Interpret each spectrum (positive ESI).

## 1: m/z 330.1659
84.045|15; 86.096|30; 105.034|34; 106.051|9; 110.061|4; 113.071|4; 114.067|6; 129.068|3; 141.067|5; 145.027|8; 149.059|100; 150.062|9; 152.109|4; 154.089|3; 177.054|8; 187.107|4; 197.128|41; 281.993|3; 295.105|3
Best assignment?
Small ions: 86.096 C5H12N+, 84.045 C4H6NO+. Formula candidates: C14H24N3O6+ (75% of fragment height). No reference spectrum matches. Retention 1.4 min.

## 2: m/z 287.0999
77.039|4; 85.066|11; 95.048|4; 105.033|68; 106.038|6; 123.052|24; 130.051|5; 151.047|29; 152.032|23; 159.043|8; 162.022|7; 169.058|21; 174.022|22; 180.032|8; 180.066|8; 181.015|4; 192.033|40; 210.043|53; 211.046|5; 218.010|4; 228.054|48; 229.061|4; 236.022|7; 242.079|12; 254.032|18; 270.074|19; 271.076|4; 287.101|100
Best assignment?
[M+Na]+ of C13H16N2O4, probably Phenylacetylglutamine, NC(=O)CCC(NC(=O)Cc1ccccc1)C(=O)O. Retention 1.5 min.

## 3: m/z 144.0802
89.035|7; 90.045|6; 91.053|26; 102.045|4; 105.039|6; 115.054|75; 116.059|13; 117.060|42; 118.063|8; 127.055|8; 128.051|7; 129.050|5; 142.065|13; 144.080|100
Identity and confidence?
Small ions: 142.065 C10H8N+, 115.054 C9H7+, 91.053 C7H7+. No formula scored well. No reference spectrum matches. Retention 1.5 min.

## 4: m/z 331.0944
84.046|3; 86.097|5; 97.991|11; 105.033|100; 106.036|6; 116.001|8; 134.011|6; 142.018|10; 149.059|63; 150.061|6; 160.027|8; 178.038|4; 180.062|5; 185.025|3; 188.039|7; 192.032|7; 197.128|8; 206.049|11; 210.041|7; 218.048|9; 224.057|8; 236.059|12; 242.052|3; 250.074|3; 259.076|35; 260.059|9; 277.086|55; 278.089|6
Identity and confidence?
Probably not a sample metabolite as such: calcium adduct ion, CaC12H21NO7+. Retention 1.5 min.

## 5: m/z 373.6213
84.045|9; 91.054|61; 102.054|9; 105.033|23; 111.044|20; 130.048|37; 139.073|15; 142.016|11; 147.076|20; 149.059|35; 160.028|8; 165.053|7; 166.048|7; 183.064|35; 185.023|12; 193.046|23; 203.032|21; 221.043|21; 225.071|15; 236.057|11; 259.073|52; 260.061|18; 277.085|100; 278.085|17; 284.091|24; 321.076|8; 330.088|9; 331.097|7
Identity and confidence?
Small ions: 102.054 C4H8NO2+, 91.054 C7H7+, 84.045 C4H6NO+. No formula scored well. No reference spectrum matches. Retention 1.6 min.

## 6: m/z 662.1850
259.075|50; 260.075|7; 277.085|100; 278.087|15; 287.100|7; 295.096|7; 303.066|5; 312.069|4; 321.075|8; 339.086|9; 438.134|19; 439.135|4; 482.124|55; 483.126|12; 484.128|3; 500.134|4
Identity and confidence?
Neutral losses: C6H12O6 to 482.124. Formula candidates: C34H32NO13+ (98% of fragment height). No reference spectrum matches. Retention 1.6 min.

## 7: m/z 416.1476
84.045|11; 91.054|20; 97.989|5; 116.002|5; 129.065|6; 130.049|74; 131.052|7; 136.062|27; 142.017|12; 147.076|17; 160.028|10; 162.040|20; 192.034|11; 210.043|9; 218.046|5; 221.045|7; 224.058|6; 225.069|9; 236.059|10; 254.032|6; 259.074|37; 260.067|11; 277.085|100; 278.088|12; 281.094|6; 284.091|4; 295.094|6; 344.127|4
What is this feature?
Small ions: 130.049 C5H8NO3+, 129.065 C5H9N2O2+, 91.054 C7H7+, 84.045 C4H6NO+. No formula scored well. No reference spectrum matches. Retention 1.7 min.

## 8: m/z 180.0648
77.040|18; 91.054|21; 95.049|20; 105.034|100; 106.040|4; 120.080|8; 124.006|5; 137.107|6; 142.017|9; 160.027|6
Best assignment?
Ion formula C9H10NO3+; adduct and structure open. A better scan would help confirm this. Retention 1.8 min.

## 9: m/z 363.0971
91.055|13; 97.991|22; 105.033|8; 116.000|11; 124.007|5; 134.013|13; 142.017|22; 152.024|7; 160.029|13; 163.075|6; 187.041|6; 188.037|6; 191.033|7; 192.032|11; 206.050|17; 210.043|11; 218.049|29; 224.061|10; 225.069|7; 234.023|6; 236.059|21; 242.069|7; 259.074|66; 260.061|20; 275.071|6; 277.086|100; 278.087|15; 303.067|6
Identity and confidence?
Probably not a sample metabolite as such: calcium adduct ion, CaC14H19N4O5+. Retention 1.8 min.

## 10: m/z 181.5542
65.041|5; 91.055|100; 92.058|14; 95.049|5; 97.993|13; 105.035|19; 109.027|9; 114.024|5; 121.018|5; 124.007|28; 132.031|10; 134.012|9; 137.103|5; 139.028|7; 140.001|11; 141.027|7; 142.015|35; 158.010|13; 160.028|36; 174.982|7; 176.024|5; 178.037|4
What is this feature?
No formula scored well. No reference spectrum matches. Retention 1.8 min.

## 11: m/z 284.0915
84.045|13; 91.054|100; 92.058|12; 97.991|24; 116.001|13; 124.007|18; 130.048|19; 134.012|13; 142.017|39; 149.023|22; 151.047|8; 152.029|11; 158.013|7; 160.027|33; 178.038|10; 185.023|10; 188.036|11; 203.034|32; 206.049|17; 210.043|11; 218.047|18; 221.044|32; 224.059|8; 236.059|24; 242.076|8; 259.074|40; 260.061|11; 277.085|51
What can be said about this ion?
Small ions: 91.054 C7H7+, 84.045 C4H6NO+. No formula scored well. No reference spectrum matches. Retention 1.8 min.

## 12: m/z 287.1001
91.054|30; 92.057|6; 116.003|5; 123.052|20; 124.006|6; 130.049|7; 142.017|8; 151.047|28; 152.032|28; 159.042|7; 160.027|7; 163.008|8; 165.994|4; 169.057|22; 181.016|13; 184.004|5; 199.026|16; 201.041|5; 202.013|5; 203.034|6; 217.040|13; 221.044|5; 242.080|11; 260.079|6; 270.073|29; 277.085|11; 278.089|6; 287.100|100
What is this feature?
[M+Na]+ of C13H16N2O4, probably Phenylacetylglutamine, NC(=O)CCC(NC(=O)Cc1ccccc1)C(=O)O. Class: Carboxylic acids and derivatives. Retention 1.9 min.
Ranked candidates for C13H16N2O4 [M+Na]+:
  Phenylacetylglutamine, NC(=O)CCC(NC(=O)Cc1ccccc1)C(=O)O 89%
  none of these 11%
Fragment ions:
  91.054 C7H7+ benzyl/tropylium
  123.052 C4H8N2NaO+
  130.049 C5H8NO3+ (*C(CCC(N)=O)C(=O)O)
  151.047 C5H8N2NaO2+
  152.032 C5H7NNaO3+
  159.042 C8H8NaO2+
  169.057 C5H10N2NaO3+
  203.034 C11H7O4+ loss of C2H9N2Na
  270.073 C13H13NNaO4+ loss of NH3
  287.100 C13H16N2NaO4+ precursor

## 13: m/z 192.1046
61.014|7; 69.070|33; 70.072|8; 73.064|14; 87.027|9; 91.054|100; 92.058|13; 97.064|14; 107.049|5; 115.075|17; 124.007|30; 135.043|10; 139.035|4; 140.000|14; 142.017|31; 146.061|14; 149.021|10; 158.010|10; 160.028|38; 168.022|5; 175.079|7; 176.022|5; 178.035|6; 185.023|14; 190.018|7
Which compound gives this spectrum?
Ion formula C8H18NO2S+; adduct and structure open. A better scan would help confirm this. Retention 2.0 min.
Fragment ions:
  69.070 C5H9+
  73.064 C4H9O+
  91.054 C7H7+
  97.064 C6H9O+ loss of C2H9NOS
  115.075 C6H11O2+ loss of C2H7NS
  175.079 C8H15O2S+ loss of NH3

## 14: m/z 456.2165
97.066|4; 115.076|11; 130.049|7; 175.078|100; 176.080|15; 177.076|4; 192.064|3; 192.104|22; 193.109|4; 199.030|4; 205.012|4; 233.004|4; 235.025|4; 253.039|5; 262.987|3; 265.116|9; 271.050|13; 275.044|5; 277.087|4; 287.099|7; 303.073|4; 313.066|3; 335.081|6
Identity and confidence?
Small ions: 130.049 C5H8NO3+, 115.076 C6H11O2+. No formula scored well. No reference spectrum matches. Retention 2.0 min.

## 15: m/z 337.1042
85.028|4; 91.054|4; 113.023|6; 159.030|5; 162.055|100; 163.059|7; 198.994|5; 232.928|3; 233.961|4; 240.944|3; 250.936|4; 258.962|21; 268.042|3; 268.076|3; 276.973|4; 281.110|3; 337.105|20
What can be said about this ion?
Best ion formula, uncertain: C18H18NaO5+. This ion alone may not settle the call. Some main peaks are unassigned, so the spectrum may be mixed. Retention 2.1 min.

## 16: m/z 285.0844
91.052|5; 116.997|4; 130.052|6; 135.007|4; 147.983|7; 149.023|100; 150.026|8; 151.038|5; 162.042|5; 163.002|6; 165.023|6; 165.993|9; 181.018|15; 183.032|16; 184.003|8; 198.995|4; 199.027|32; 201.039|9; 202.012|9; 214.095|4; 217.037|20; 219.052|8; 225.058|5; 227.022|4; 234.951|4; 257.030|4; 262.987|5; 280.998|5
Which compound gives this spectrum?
Likely formula C13H14N2O4 ([M+Na]+, ion C13H14N2NaO4+). This ion alone may not settle the call. Retention 2.1 min.
Fragment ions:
  149.023 C8H5O3+
  151.038 C8H7O3+

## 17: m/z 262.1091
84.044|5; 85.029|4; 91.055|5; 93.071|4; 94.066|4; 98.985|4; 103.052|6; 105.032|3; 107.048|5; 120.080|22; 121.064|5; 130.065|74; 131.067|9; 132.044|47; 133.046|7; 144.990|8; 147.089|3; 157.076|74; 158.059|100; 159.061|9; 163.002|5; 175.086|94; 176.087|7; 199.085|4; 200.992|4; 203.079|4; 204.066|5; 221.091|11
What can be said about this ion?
Small ions: 157.076 C10H9N2+, 130.065 C9H8N+, 120.080 C8H10N+, 84.044 C4H6NO+. Formula candidates: C14H17ClN3+ (63% of fragment height). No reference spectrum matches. Retention 2.2 min.

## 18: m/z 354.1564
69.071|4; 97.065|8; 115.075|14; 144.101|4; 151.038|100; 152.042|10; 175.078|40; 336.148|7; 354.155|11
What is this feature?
Best ion formula, uncertain: C14H28NO7S+. A better scan would help confirm this. Retention 2.2 min.
Fragment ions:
  97.065 C6H9O+
  115.075 C6H11O2+
  151.038 C8H7O3+
  175.078 C8H15O2S+
  336.148 C14H26NO6S+ loss of H2O
  354.155 C14H28NO7S+ precursor

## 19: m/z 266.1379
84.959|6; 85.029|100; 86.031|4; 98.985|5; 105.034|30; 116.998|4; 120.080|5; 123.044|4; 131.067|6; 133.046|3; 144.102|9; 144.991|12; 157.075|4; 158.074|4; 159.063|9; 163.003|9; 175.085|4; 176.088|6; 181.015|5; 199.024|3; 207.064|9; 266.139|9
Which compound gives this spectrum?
Best ion formula, uncertain: C14H20NO4+. A better scan would help confirm this. Retention 2.3 min.
Fragment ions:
  85.029 C4H5O2+
  105.034 C7H5O+
  120.080 C8H10N+
  144.102 C7H14NO2+
  207.064 C11H11O4+ loss of C3H9N
  266.139 C14H20NO4+ precursor

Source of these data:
Source: Homo sapiens
Mass spectrometer: impact
Sample metadata: material: Urine; clinical group: type 1 diabetes; method: C18 RP-UHPLC, positive mode, Bruker Maxis Impact
Dataset: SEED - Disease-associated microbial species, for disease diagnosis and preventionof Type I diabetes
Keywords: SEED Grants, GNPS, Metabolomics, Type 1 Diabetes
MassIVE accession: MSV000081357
